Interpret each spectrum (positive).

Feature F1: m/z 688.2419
mz=191.070 int=100 [C11H11O3+]
mz=151.039 int=78 [C8H7O3+]
mz=137.060 int=63 [C8H9O2+]
mz=131.049 int=32 [C9H7O+]
mz=387.144 int=32 [C21H23O7+]
mz=163.075 int=22 [C10H11O2+]
mz=103.055 int=18 [C8H7+]
mz=181.050 int=18 [C9H9O4+]
mz=263.091 int=16 [C14H15O5+]
mz=193.032 int=14 [C10H9O2S+]
Interpretation: Best ion formula, uncertain: C34H42NO12S+. Confidence 0.53. Energy setting: 27.5.

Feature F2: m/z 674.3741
mz=212.164 int=100 [C12H22NO2+]
mz=238.180 int=44 [C14H24NO2+]
mz=674.374 int=44 [C33H56NO13+ precursor]
mz=330.227 int=38 [C17H32NO5+]
mz=506.259 int=36 [C23H40NO11+]
mz=142.086 int=17 [C7H12NO2+]
mz=86.061 int=15 [C4H8NO+]
mz=96.081 int=11 [C6H10N+]
mz=166.159 int=9 [C11H20N+]
mz=69.071 int=9 [C5H9+]
Interpretation: Best ion formula, uncertain: C33H56NO13+. Confidence 0.57. Energy setting: 27.5.

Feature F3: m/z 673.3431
mz=275.201 int=100 [C18H27O2+]
mz=105.070 int=49 [C8H9+]
mz=349.237 int=44 [C21H33O4+]
mz=85.029 int=42 [C4H5O2+]
mz=91.055 int=38 [C7H7+]
mz=81.071 int=38 [C6H9+]
mz=61.029 int=36 [C2H5O2+]
mz=133.101 int=34 [C10H13+]
mz=97.029 int=29 [C5H5O2+]
mz=93.070 int=28 [C7H9+]
Interpretation: Best ion formula, uncertain: C33H53O14+. Confidence 0.81. Energy setting: 27.5.

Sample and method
Source given for the study: Sesbania cannabina
Instrument: Q Exactive
Study: Reference metabolome of Sesbania cannabina, several tissues, redundant spectra removed
